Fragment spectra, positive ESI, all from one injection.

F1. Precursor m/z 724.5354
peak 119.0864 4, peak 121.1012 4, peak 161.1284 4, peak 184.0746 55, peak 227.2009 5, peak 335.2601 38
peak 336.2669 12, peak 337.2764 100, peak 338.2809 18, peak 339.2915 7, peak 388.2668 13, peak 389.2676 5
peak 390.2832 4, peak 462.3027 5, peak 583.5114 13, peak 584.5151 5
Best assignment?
Ion formula probably C41H75NO7P+. Confidence 0.73. Eluted at 535 s.
Annotated peaks: 227.2009 C14H27O2+; 335.2601 C21H35O3+; 337.2764 C21H37O3+; 339.2915 C21H39O3+; 462.3027 C23H45NO6P+; 583.5114 C39H67O3+

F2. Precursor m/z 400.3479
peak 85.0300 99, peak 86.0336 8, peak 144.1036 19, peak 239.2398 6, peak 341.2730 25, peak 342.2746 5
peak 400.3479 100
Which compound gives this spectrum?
Precursor loses C3H9N to 341.2730. Small ions: 85.0300 C4H5O2+. Eluted at 445 s.

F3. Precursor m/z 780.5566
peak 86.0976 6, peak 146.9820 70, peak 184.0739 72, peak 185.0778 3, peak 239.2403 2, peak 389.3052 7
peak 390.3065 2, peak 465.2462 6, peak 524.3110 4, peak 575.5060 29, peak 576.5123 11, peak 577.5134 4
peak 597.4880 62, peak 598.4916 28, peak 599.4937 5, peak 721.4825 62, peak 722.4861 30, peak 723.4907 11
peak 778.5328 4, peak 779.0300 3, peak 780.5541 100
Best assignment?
A weak lead: PC 36:5, C44H78NO8P, [M+H]+. Confidence 0.58. Eluted at 711 s.
Annotated peaks: 86.0976 C5H12N+; 389.3052 C25H41O3+; 524.3110 C28H47NO6P+; 575.5060 C37H67O4+; 721.4825 C41H70O8P+; 780.5541 C44H79NO8P+ precursor

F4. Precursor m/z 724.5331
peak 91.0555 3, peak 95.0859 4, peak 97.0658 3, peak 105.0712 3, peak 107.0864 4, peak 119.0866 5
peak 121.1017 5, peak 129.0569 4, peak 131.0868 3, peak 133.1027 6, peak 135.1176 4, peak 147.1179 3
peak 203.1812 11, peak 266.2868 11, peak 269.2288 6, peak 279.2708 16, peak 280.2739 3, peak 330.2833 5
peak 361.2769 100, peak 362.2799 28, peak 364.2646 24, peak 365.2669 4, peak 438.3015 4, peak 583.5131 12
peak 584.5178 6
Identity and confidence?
Ion C41H75NO7P+, likely [M+H]+ of C41H74NO7P; structure open. Class: Glycerophospholipids. A better scan would help confirm this. Confidence 0.84. Eluted at 558 s.
Annotated peaks: 95.0859 C7H11+; 119.0866 C9H11+; 121.1017 C9H13+; 135.1176 C10H15+; 203.1812 C15H23+; 266.2868 C18H36N+; 269.2288 C20H29+; 279.2708 C19H35O+; 330.2833 C22H36NO+; 583.5131 C39H67O3+

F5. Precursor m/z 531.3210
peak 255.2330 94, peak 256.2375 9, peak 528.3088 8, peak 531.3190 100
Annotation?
Ion formula probably C26H53KO6P+. This ion alone may not settle the call. Confidence 0.65. Eluted at 474 s.
Annotated peaks: 255.2330 C16H31O2+; 531.3190 C26H53KO6P+ precursor

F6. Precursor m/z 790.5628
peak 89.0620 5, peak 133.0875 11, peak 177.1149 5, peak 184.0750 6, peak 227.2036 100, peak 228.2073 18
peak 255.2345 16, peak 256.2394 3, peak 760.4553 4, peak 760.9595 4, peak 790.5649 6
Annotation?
[M+NH4]+ of C38H76O15; probably CCCCCCCCCCCC(=O)OCCOCCOCCOCCOCCOCCOCCOCCOCCOCCOCCOCCOCCO or a near isomer. Class: Fatty Acyls. Confidence 0.72. Eluted at 449 s.
Candidates for C38H76O15 [M+NH4]+, with the chance of each: CCCCCCCCCCCC(=O)OCCOCCOCCOCCOCCOCCOCCOCCOCCOCCOCCOCCOCCO, p=72%; none of these, p=28%
Annotated peaks: 184.0750 C12H10NO+; 227.2036 C14H27O2+; 255.2345 C16H31O2+

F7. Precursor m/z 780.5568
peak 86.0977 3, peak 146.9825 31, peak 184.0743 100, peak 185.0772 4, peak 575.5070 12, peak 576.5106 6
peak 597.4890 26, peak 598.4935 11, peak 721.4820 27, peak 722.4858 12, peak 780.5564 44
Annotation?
Ion formula probably C42H80NNaO8P+. Class: Glycerophospholipids. Confidence 0.62. Eluted at 614 s.
Annotated peaks: 721.4820 C39H71NaO8P+; 780.5564 C42H80NNaO8P+ precursor

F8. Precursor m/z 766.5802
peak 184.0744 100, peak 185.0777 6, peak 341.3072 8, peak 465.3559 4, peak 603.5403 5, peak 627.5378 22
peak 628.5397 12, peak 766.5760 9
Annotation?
Ion formula probably C44H81NO7P+. Class: Glycerophospholipids. Confidence 0.87. Eluted at 662 s.
Annotated peaks: 341.3072 C21H41O3+; 603.5403 C39H71O4+; 627.5378 C41H71O4+; 628.5397 C37H75NO4P+; 766.5760 C44H81NO7P+ precursor

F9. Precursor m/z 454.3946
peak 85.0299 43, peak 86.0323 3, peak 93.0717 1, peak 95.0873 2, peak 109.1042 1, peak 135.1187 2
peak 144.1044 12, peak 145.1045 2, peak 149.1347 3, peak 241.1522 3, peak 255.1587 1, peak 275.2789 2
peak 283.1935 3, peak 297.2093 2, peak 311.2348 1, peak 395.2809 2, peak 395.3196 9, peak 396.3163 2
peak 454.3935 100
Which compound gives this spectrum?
A weak lead: CAR 20:1, C27H52NO4, [M]+. Confidence 0.61. Eluted at 490 s.
Annotated peaks: 85.0299 C4H5O2+; 95.0873 C7H11+; 135.1187 C10H15+; 283.1935 C16H27O4+; 297.2093 C17H29O4+; 395.3196 C24H43O4+; 454.3935 C27H52NO4+ precursor

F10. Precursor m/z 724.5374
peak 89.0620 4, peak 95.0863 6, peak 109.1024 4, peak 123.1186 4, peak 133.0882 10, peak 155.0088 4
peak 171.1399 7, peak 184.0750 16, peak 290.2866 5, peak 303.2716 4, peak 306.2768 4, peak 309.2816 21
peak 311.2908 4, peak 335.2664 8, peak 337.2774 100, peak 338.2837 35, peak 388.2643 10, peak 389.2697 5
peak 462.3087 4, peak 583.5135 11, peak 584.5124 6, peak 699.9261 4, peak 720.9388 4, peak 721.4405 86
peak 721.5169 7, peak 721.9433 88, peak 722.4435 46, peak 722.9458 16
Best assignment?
Precursor loses C2H8NO4P to 583.5135. Small ions: 95.0863 C7H11+. Eluted at 502 s.

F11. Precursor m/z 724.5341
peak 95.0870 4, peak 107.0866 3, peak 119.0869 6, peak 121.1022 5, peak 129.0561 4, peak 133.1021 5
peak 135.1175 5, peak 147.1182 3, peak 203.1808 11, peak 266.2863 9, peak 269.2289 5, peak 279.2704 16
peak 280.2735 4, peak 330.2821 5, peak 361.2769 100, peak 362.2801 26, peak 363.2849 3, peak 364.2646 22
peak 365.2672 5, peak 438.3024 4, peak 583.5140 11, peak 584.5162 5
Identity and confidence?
Ion C41H75NO7P+, likely [M+H]+ of C41H74NO7P; structure open. Class: Glycerophospholipids. A better scan would help confirm this. Confidence 0.85. Eluted at 560 s.
Annotated peaks: 95.0870 C7H11+; 119.0869 C9H11+; 121.1022 C9H13+; 135.1175 C10H15+; 203.1808 C15H23+; 266.2863 C18H36N+; 269.2289 C20H29+; 279.2704 C19H35O+; 330.2821 C22H36NO+; 438.3024 C21H45NO6P+; 583.5140 C39H67O3+

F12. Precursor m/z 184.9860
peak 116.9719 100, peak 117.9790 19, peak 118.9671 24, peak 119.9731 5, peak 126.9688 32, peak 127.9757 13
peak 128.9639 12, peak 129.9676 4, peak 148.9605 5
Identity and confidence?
Likely inorganic or metal-containing ion. Confidence 0.80. Eluted at 673 s.

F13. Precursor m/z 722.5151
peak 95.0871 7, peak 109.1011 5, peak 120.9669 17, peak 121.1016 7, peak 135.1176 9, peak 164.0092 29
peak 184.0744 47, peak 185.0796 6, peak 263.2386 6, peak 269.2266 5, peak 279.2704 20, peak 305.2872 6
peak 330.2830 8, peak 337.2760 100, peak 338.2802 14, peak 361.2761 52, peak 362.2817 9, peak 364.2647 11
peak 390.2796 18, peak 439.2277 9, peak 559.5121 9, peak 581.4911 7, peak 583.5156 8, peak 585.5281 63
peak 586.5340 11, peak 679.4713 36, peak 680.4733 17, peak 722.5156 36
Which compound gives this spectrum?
Ion formula probably C39H74NNaO7P+. Class: Glycerophospholipids. Confidence 0.69. Eluted at 595 s.
Annotated peaks: 95.0871 C7H11+; 109.1011 C8H13+; 120.9669 C2H2O4P+; 121.1016 C9H13+; 135.1176 C10H15+; 263.2386 C18H31O+; 279.2704 C19H35O+; 305.2872 C21H37O+; 330.2830 C22H36NO+; 337.2760 C21H37O3+; 439.2277 C21H37NaO6P+; 581.4911 C37H66NaO3+; 585.5281 C37H70NaO3+; 679.4713 C37H69NaO7P+; 722.5156 C39H74NNaO7P+ precursor

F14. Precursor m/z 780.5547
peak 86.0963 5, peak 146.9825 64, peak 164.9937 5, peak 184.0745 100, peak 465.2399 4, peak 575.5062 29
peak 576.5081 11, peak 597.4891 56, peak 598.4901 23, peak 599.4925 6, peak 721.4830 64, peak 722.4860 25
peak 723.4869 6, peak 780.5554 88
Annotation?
Ion formula probably C42H80NNaO8P+. Class: Glycerophospholipids. Confidence 0.62. Eluted at 649 s.
Annotated peaks: 86.0963 C5H12N+; 465.2399 C23H39NaO6P+; 721.4830 C39H71NaO8P+; 780.5554 C42H80NNaO8P+ precursor

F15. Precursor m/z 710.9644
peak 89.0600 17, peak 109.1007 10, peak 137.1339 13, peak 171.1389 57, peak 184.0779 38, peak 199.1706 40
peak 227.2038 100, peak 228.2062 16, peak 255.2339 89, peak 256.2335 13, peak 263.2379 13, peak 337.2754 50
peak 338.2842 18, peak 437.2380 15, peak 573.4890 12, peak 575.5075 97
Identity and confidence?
Small ions: 137.1339 C10H17+, 89.0600 C4H9O2+. Possible markers: 89.0600 (polyethylene glycol unit). Eluted at 551 s.

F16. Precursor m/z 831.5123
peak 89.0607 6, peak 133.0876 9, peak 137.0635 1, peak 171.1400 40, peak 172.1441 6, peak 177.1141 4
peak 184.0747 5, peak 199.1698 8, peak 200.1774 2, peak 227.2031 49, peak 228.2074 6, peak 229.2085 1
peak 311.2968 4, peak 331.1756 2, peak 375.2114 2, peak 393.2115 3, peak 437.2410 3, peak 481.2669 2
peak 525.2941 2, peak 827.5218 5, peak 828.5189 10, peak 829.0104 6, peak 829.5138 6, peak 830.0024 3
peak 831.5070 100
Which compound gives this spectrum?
Small ions: 171.1400 C10H19O2+, 89.0607 C4H9O2+. Eluted at 508 s.

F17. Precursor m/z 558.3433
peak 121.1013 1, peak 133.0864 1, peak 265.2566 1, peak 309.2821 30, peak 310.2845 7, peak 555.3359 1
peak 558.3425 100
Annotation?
Candidate ion formulas, none certain: C32H48NO7+ (73% of fragment height). Eluted at 524 s.

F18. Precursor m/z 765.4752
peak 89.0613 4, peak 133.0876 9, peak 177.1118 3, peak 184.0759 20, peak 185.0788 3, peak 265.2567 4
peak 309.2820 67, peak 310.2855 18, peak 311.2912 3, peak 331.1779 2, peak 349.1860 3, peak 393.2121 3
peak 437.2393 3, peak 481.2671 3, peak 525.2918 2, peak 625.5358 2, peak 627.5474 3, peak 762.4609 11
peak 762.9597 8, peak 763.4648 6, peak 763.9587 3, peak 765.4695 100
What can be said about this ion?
Ion formula probably C40H71NaO10P+. This ion alone may not settle the call. Confidence 0.76. Eluted at 493 s.
Annotated peaks: 309.2820 C20H37O2+

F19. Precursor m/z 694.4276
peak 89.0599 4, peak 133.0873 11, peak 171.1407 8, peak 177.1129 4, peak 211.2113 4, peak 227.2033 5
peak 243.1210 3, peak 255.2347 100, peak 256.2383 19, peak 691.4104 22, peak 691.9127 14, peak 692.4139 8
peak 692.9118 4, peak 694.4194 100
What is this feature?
Candidate ion formulas, none certain: C34H65NO11P+ (81% of fragment height). Eluted at 454 s.

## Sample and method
Source given for the study: food metagenome
Instrument: maXis
Preparation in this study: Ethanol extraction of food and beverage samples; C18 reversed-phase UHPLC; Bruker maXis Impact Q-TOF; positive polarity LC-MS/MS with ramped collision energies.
Extract: ethanol
Material: food and beverage
Method: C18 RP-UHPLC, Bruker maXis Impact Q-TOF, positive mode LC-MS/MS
Study: Global Foodomics dataset 3500
Tags: food
